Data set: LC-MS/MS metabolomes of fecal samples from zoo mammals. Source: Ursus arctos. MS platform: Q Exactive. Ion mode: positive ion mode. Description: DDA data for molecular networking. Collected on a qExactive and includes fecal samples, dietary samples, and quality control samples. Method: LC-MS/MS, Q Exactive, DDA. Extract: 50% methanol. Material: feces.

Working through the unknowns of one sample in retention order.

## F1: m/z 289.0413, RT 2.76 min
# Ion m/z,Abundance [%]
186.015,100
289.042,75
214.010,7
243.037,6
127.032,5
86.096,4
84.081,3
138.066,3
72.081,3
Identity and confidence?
Tentative formulas, best first: C9H13N4O3S2+ 0.89; C8H9N4O8+ 0.08. The first would be C9H12N4O3S2 as [M+H]+. If C9H13N4O3S2+: peaks explained: 243.037 C8H11N4OS2+, 214.010 C7H8N3OS2+, 186.015 C6H8N3S2+, 127.032 C5H7N2S+.

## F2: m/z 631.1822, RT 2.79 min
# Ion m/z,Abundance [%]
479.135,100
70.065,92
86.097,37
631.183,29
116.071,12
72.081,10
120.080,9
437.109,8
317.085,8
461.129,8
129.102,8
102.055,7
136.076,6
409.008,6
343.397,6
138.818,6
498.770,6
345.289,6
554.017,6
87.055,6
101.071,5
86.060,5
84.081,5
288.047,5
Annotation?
By mass alone: 129.102 C6H13N2O+, 120.080 C8H10N+, 116.071 C5H10NO2+, 102.055 C4H8NO2+, 101.071 C4H9N2O+, 87.055 C3H7N2O+, 86.097 C5H12N+, 86.060 C4H8NO+, 84.081 C5H10N+, 72.081 C4H10N+, 70.065 C4H8N+.

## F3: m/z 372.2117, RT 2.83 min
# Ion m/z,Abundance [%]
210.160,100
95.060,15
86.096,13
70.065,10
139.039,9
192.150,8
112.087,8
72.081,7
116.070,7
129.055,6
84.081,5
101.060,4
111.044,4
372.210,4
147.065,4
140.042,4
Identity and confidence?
Ion C17H30N3O6+, likely [M+H]+ of C17H29N3O6; structure open.
Annotated peaks: m/z 70.065 C4H8N+ | m/z 72.081 C4H10N+ | m/z 84.081 C5H10N+ | m/z 86.096 C5H12N+ | m/z 95.060 C5H7N2+ | m/z 101.060 C5H9O2+ | m/z 111.044 C6H7O2+ | m/z 112.087 C5H10N3+ | m/z 116.070 C5H10NO2+ | m/z 129.055 C6H9O3+ | m/z 139.039 C7H7O3+ | m/z 192.150 C11H18N3+ | m/z 210.160 C11H20N3O+ | m/z 372.210 C17H30N3O6+ precursor
Possible structures for C17H29N3O6 [M+H]+ (probability): CCCCCC(=O)NCCc1cncn1C1OC(CO)C(O)C(O)C1O (in silico) (0.13) | not listed (0.87)

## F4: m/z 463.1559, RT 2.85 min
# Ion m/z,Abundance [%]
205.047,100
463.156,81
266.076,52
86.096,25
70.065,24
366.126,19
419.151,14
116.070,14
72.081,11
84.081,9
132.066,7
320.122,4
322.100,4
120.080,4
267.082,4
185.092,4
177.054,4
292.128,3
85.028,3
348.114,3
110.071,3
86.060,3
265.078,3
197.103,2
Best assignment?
By mass alone: 132.066 C5H10NO3+, 116.070 C5H10NO2+, 86.096 C5H12N+, 84.081 C5H10N+, 72.081 C4H10N+, 70.065 C4H8N+.

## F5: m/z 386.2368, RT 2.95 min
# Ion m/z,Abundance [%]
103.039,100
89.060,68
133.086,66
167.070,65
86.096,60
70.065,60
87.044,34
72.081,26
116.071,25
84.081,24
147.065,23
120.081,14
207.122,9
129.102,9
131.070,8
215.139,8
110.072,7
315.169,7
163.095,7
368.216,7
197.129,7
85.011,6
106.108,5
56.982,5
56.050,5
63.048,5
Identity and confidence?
Ion formula C16H36NO9+; adduct and structure open. This scan alone may not settle the call.
Annotated peaks: m/z 87.044 C4H7O2+ | m/z 89.060 C4H9O2+ | m/z 103.039 C4H7O3+ | m/z 131.070 C6H11O3+ | m/z 133.086 C6H13O3+ | m/z 147.065 C6H11O4+ | m/z 167.070 C9H11O3+ | m/z 207.122 C9H19O5+

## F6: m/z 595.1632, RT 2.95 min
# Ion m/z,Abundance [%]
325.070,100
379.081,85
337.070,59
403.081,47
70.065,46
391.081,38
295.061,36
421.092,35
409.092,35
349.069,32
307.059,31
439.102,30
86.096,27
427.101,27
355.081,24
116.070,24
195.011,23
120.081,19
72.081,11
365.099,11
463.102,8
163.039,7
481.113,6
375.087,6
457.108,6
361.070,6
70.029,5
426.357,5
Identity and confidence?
By mass alone: 120.081 C8H10N+, 116.070 C5H10NO2+, 86.096 C5H12N+, 72.081 C4H10N+, 70.065 C4H8N+, 70.029 C3H4NO+.

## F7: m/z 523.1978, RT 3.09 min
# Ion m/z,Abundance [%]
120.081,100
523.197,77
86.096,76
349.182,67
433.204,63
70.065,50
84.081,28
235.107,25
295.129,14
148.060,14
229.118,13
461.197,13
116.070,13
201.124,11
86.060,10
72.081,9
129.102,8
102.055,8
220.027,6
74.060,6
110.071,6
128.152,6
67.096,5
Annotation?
By mass alone: 148.060 C5H10NO4+, 129.102 C6H13N2O+, 120.081 C8H10N+, 116.070 C5H10NO2+, 110.071 C5H8N3+, 102.055 C4H8NO2+, 86.096 C5H12N+, 86.060 C4H8NO+, 84.081 C5H10N+, 74.060 C3H8NO+, 72.081 C4H10N+, 70.065 C4H8N+. Tentative formulas, best first: C18H31N6O12+ 0.09.

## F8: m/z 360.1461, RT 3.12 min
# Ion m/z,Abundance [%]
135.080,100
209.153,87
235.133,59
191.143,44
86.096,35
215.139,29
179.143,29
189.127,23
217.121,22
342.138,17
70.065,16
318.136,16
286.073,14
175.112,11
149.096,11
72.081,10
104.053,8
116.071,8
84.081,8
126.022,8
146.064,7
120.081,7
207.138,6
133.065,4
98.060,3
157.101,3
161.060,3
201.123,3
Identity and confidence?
Ion C16H26NO6S+, likely [M+H]+ of C16H25NO6S; structure open.
Annotated peaks: m/z 70.065 C4H8N+ | m/z 72.081 C4H10N+ | m/z 84.081 C5H10N+ | m/z 86.096 C5H12N+ | m/z 104.053 C4H10NS+ | m/z 116.071 C5H10NO2+ | m/z 120.081 C8H10N+ | m/z 126.022 C2H8NO3S+ | m/z 135.080 C9H11O+ | m/z 146.064 C6H12NOS+ | m/z 149.096 C10H13O+ | m/z 175.112 C12H15O+ | m/z 179.143 C12H19O+ | m/z 189.127 C13H17O+ | m/z 191.143 C13H19O+ | m/z 207.138 C13H19O2+ | m/z 209.153 C13H21O2+ | m/z 235.133 C14H19O3+ | m/z 286.073 C12H16NO5S+ (C4H10O lost) | m/z 318.136 C14H24NO5S+ (C2H2O lost) | m/z 342.138 C16H24NO5S+ (H2O lost)

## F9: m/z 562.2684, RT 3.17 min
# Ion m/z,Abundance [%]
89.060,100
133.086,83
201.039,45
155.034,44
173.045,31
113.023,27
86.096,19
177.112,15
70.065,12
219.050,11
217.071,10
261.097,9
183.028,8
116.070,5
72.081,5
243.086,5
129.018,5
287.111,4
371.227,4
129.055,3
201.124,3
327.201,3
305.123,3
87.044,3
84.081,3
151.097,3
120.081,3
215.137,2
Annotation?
Ion formula probably C23H40N5O11+. This scan alone may not settle the call.
Annotated peaks: m/z 70.065 C4H8N+ | m/z 72.081 C4H10N+ | m/z 86.096 C5H12N+ | m/z 89.060 C4H9O2+ | m/z 113.023 C5H5O3+ | m/z 116.070 C5H10NO2+ | m/z 129.018 C5H5O4+ | m/z 133.086 C6H13O3+ | m/z 155.034 C7H7O4+ | m/z 173.045 C7H9O5+ | m/z 177.112 C8H17O4+ | m/z 183.028 C8H7O5+ | m/z 201.039 C8H9O6+ | m/z 217.071 C9H13O6+ | m/z 219.050 C8H11O7+ | m/z 243.086 C11H15O6+ | m/z 261.097 C11H17O7+

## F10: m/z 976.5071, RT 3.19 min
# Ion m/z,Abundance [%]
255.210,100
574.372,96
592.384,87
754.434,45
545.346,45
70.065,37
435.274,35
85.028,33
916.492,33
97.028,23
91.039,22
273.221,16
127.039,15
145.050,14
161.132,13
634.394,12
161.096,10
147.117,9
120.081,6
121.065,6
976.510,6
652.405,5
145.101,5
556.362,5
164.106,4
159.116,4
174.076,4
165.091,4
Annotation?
Ion C47H78NO20+, likely [M+H]+ of C47H77NO20; structure open. Class: Steroids and steroid derivatives.
Annotated peaks: m/z 70.065 C4H8N+ | m/z 85.028 C4H5O2+ | m/z 91.039 C3H7O3+ | m/z 97.028 C5H5O2+ | m/z 120.081 C8H10N+ | m/z 121.065 C8H9O+ | m/z 127.039 C6H7O3+ | m/z 145.050 C6H9O4+ | m/z 145.101 C11H13+ | m/z 147.117 C11H15+ | m/z 159.116 C12H15+ | m/z 161.096 C11H13O+ | m/z 161.132 C12H17+ | m/z 164.106 C10H14NO+ | m/z 165.091 C10H13O2+ | m/z 174.076 C7H12NO4+ | m/z 255.210 C19H27+ | m/z 273.221 C19H29O+ | m/z 435.274 C25H39O6+ | m/z 545.346 C32H49O7+ | m/z 556.362 C33H50NO6+ | m/z 574.372 C33H52NO7+ | m/z 592.384 C33H54NO8+ | m/z 634.394 C35H56NO9+ | m/z 652.405 C35H58NO10+ | m/z 916.492 C45H74NO18+ (C2H4O2 lost) | m/z 976.510 C47H78NO20+ precursor

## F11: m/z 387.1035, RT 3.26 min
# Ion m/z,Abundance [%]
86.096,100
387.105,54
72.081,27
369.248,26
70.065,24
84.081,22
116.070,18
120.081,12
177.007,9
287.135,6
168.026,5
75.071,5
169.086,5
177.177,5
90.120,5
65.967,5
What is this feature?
By mass alone: 169.086 C9H13O3+, 120.081 C8H10N+, 116.070 C5H10NO2+, 86.096 C5H12N+, 84.081 C5H10N+, 72.081 C4H10N+, 70.065 C4H8N+.

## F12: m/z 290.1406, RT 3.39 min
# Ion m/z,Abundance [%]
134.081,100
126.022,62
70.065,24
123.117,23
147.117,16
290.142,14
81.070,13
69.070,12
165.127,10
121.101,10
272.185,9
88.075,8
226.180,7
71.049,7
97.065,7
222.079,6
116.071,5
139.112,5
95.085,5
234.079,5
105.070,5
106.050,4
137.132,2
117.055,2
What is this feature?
Ion C13H24NO4S+, likely [M+H]+ of C13H23NO4S; structure open.
Annotated peaks: m/z 69.070 C5H9+ | m/z 70.065 C4H8N+ | m/z 71.049 C4H7O+ | m/z 81.070 C6H9+ | m/z 88.075 C4H10NO+ | m/z 95.085 C7H11+ | m/z 97.065 C6H9O+ | m/z 105.070 C8H9+ | m/z 116.071 C5H10NO2+ | m/z 121.101 C9H13+ | m/z 123.117 C9H15+ | m/z 126.022 C2H8NO3S+ | m/z 134.081 C5H12NO3+ | m/z 139.112 C9H15O+ | m/z 147.117 C11H15+ | m/z 165.127 C11H17O+ | m/z 222.079 C8H16NO4S+ (C5H8 lost) | m/z 226.180 C13H24NO2+ (O2S lost) | m/z 234.079 C9H16NO4S+ (C4H8 lost) | m/z 290.142 C13H24NO4S+ precursor
Possible structures for C13H23NO4S [M+H]+ (probability): CC(C)=CCCC(C)=CCC(=O)NCCS(=O)(=O)O (in silico) (0.13) | not listed (0.87)

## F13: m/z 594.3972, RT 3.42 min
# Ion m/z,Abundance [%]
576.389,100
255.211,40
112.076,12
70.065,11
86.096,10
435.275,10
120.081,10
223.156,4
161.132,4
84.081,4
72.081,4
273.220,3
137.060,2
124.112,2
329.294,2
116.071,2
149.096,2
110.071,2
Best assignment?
Ion C33H56NO8+, likely [M+H]+ of C33H55NO8; structure open. Class: Steroids and steroid derivatives.
Annotated peaks: m/z 70.065 C4H8N+ | m/z 86.096 C5H12N+ | m/z 112.076 C6H10NO+ | m/z 120.081 C8H10N+ | m/z 161.132 C12H17+ | m/z 255.211 C19H27+ | m/z 435.275 C25H39O6+ | m/z 576.389 C33H54NO7+ (H2O lost)
Possible structures for C33H55NO8 [M+H]+ (probability): CC1CNC2(OC3CC4C5CCC6CC(OC7OC(CO)C(O)C(O)C7O)CCC6(C)C5CCC4(C)C3C2C)C(O)C1 (in silico) (0.12) | not listed (0.88)

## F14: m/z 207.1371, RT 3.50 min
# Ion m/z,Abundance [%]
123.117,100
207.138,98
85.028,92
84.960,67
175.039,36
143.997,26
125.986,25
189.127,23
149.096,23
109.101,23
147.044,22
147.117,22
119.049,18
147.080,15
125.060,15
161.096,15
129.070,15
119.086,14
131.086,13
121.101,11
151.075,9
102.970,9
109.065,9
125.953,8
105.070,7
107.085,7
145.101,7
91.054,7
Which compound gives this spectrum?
Ion C13H19O2+, likely [M+H]+ of C13H18O2; structure open.
Annotated peaks: m/z 85.028 C4H5O2+ | m/z 91.054 C7H7+ | m/z 105.070 C8H9+ | m/z 107.085 C8H11+ | m/z 109.065 C7H9O+ (C6H10O lost) | m/z 109.101 C8H13+ (C5H6O2 lost) | m/z 119.049 C8H7O+ (C5H12O lost) | m/z 119.086 C9H11+ (C4H8O2 lost) | m/z 121.101 C9H13+ (C4H6O2 lost) | m/z 123.117 C9H15+ (C4H4O2 lost) | m/z 125.060 C7H9O2+ (C6H10 lost) | m/z 129.070 C10H9+ (C3H10O2 lost) | m/z 131.086 C10H11+ (C3H8O2 lost) | m/z 145.101 C11H13+ (C2H6O2 lost) | m/z 147.080 C10H11O+ (C3H8O lost) | m/z 147.117 C11H15+ (C2H4O2 lost) | m/z 149.096 C10H13O+ (C3H6O lost) | m/z 151.075 C9H11O2+ (C4H8 lost) | m/z 161.096 C11H13O+ (C2H6O lost) | m/z 189.127 C13H17O+ (H2O lost) | m/z 207.138 C13H19O2+ precursor

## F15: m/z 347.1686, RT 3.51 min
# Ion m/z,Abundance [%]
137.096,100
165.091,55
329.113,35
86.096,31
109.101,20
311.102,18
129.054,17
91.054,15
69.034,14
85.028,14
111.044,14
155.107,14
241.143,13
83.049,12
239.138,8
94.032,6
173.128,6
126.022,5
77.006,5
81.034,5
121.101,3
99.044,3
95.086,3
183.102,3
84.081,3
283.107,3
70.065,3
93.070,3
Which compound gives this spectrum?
By mass alone: 173.128 C8H17N2O2+, 155.107 C9H15O2+, 137.096 C9H13O+, 129.054 C6H9O3+, 111.044 C6H7O2+, 109.101 C8H13+, 91.054 C7H7+, 86.096 C5H12N+, 85.028 C4H5O2+, 83.049 C5H7O+, 81.034 C5H5O+, 69.034 C4H5O+.

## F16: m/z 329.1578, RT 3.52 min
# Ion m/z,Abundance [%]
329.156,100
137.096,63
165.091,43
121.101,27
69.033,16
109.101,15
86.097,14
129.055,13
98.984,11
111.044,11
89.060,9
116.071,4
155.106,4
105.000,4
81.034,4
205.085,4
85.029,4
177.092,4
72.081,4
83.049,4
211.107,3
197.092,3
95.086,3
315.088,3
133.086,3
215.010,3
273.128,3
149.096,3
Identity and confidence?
By mass alone: 155.106 C9H15O2+, 137.096 C9H13O+, 129.055 C6H9O3+, 121.101 C9H13+, 116.071 C5H10NO2+, 111.044 C6H7O2+, 109.101 C8H13+, 89.060 C4H9O2+, 86.097 C5H12N+, 85.029 C4H5O2+, 83.049 C5H7O+, 81.034 C5H5O+, 72.081 C4H10N+, 69.033 C4H5O+.

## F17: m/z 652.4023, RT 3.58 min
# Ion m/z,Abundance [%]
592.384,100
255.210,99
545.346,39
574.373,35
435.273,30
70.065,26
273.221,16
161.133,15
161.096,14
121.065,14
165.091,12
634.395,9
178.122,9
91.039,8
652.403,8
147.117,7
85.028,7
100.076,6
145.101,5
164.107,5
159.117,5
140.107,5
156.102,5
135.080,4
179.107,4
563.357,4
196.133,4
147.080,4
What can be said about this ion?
Ion C35H58NO10+, likely [M+H]+ of C35H57NO10; structure open.
Annotated peaks: m/z 70.065 C4H8N+ | m/z 85.028 C4H5O2+ | m/z 91.039 C3H7O3+ | m/z 100.076 C5H10NO+ | m/z 121.065 C8H9O+ | m/z 135.080 C9H11O+ | m/z 140.107 C8H14NO+ | m/z 145.101 C11H13+ | m/z 147.117 C11H15+ | m/z 156.102 C8H14NO2+ | m/z 159.117 C12H15+ | m/z 161.096 C11H13O+ | m/z 161.133 C12H17+ | m/z 164.107 C10H14NO+ | m/z 165.091 C10H13O2+ | m/z 178.122 C11H16NO+ | m/z 179.107 C11H15O2+ | m/z 196.133 C11H18NO2+ | m/z 255.210 C19H27+ | m/z 273.221 C19H29O+ | m/z 435.273 C25H39O6+ | m/z 545.346 C32H49O7+ | m/z 563.357 C32H51O8+ (C3H7NO2 lost) | m/z 574.373 C33H52NO7+ (C2H6O3 lost) | m/z 592.384 C33H54NO8+ (C2H4O2 lost) | m/z 634.395 C35H56NO9+ (H2O lost) | m/z 652.403 C35H58NO10+ precursor
Possible structures for C35H57NO10 [M+H]+ (probability): CC(=O)OC1CC(CO)CNC12OC1CC3C4CCC5CC(OC6OC(CO)C(O)C(O)C6O)CCC5(C)C4CCC3(C)C1C2C (in silico) (0.21) | not listed (0.79)

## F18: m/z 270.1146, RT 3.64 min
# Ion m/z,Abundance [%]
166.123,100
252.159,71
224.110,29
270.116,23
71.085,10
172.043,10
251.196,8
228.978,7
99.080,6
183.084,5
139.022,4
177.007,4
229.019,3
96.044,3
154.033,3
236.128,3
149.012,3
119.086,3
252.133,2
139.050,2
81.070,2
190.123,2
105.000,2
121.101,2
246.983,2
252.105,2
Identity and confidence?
Ion formula C13H20NO3S+; adduct and structure open. This scan alone may not settle the call.
Annotated peaks: m/z 71.085 C5H11+ | m/z 99.080 C6H11O+ | m/z 139.022 C7H7OS+ | m/z 166.123 C10H16NO+ | m/z 172.043 C7H10NO2S+ (C6H10O lost) | m/z 183.084 C10H15OS+ (C3H5NO2 lost) | m/z 224.110 C12H18NOS+ (CH2O2 lost) | m/z 270.116 C13H20NO3S+ precursor

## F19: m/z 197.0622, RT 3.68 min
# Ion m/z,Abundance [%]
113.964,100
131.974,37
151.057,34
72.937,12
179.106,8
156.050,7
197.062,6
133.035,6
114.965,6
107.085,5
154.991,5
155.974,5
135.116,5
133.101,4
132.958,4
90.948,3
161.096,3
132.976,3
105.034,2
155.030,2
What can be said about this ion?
Neutral losses: CH2O2 to 151.057. By mass alone: 107.085 C8H11+.
